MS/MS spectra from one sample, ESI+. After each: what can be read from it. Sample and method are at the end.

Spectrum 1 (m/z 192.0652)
91.055   8 "C7H7+ (C3H3NO3 lost)"
107.049   20 "C7H7O+ (C3H3NO2 lost)"
116.050   5 "C8H6N+ (C2H4O3 lost)"
118.065   8 "C8H8N+ (C2H2O3 lost)"
119.050   8 "C8H7O+ (C2H3NO2 lost)"
120.082   6
135.045   7 "C8H7O2+ (C2H3NO lost)"
144.045   7 "C9H6NO+ (CH4O2 lost)"
146.060   100 "C9H8NO+ (CH2O2 lost)"
147.065   5
162.057   10
163.059   6
170.914   4
Call: Best ion formula, uncertain: C10H10NO3+. This scan alone may not settle the call. Elutes at 90 s.

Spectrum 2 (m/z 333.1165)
105.033   2 "C7H5O+"
149.060   12 "C9H9O2+ (C3H13NaO7 lost)"
150.059   2
163.006   4
185.009   3
275.111   50 "C10H20NaO7+ (C2H2O2 lost)"
276.111   2
287.110   2 "C11H20NaO7+ (CH2O2 lost)"
333.116   100 "C12H22NaO9+ (precursor)"
Call: Best ion formula, uncertain: C12H22NaO9+. Elutes at 140 s.

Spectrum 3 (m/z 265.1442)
123.082   11 "C8H11O+ (C7H10O3 lost)"
151.076   100 "C9H11O2+ (C6H10O2 lost)"
152.080   11
170.058   3
Call: [M+H]+ of C15H20O4; best candidate, uncertain: Gamma-CEHC, Cc1c(O)cc2c(c1C)OC(C)(CCC(=O)O)CC2. Class: Benzopyrans. Elutes at 226 s.
Chance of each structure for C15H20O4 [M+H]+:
  Gamma-CEHC, Cc1c(O)cc2c(c1C)OC(C)(CCC(=O)O)CC2, p=59%
  Cc1cc2c(c(C)c1O)CC(CC(=O)O)C(C)(C)O2, p=5%
  Cc1cc2c(c(C)c1O)CCC(C)(CCC(=O)O)O2, p=4%
  Cc1cc(O)c(C)c2c1OC(C)(CCC(=O)O)CC2, p=3%
  other, p=29%

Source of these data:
Organism or sample type: Homo sapiens
MS platform: maXis
Study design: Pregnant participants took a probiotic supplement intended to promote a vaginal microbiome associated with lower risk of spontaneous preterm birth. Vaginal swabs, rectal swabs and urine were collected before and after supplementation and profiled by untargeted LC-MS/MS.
Sample metadata: material: urine; treatment: after probiotic supplement; method: C18 RP-UHPLC, positive, Bruker maXis Impact; clinical group: pregnant
Project: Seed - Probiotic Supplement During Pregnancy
